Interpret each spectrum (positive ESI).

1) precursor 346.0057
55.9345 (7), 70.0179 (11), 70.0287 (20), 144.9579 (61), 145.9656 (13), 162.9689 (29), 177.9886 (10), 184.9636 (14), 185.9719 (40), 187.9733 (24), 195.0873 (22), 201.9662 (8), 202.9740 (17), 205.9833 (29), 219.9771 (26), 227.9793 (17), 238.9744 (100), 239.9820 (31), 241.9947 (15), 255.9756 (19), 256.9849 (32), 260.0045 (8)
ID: Reads as inorganic or metal-containing ion.

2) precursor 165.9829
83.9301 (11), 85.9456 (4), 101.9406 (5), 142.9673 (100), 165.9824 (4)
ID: Reads as inorganic or metal-containing ion.

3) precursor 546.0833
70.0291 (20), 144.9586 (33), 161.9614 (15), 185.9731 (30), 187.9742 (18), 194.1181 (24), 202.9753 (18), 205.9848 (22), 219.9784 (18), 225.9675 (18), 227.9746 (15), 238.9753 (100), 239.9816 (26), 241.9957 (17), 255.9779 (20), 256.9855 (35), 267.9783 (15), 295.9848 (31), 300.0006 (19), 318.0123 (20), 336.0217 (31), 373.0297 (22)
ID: Reads as inorganic or metal-containing ion.

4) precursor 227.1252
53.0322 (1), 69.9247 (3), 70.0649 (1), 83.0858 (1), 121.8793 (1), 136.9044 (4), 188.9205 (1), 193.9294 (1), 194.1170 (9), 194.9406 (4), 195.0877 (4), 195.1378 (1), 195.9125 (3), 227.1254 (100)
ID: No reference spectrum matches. No confident formula. Fragments with one fitting formula: 83.0858 C6H11+, 70.0649 C4H8N+.

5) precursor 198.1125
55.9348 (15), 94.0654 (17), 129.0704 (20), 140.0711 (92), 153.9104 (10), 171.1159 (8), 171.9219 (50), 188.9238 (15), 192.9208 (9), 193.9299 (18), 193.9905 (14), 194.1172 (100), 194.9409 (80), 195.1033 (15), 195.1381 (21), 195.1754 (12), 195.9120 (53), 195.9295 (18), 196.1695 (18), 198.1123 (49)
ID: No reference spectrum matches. No confident formula. Fragments with one fitting formula: 140.0711 C7H10NO2+, 94.0654 C6H8N+.

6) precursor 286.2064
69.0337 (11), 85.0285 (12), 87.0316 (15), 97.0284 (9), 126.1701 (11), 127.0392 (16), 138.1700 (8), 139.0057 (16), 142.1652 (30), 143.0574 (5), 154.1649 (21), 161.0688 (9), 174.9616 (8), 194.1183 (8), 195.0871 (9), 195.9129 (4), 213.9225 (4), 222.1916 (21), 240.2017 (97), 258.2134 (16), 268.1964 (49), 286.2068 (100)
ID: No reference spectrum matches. No confident formula. Neutral losses: H2O to 268.1964, CH2O2 to 240.2017, CH2O2 + H2O to 222.1916, C5H8O4 to 154.1649. Fragments with one fitting formula: 85.0285 C4H5O2+, 69.0337 C4H5O+.

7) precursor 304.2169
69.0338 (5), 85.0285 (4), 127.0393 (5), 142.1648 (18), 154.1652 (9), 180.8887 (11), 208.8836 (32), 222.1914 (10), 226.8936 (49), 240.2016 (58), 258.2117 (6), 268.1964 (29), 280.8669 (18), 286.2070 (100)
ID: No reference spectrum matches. No confident formula. Neutral losses: H2O to 286.2070, 2 H2O to 268.1964, CH2O2 + H2O to 240.2016, C6H10O5 to 142.1648.

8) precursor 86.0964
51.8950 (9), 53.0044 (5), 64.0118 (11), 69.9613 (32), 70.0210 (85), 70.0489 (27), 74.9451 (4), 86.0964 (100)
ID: Best ion formula, uncertain: C5H12N+. Much of the strong signal is not assigned to this ion.
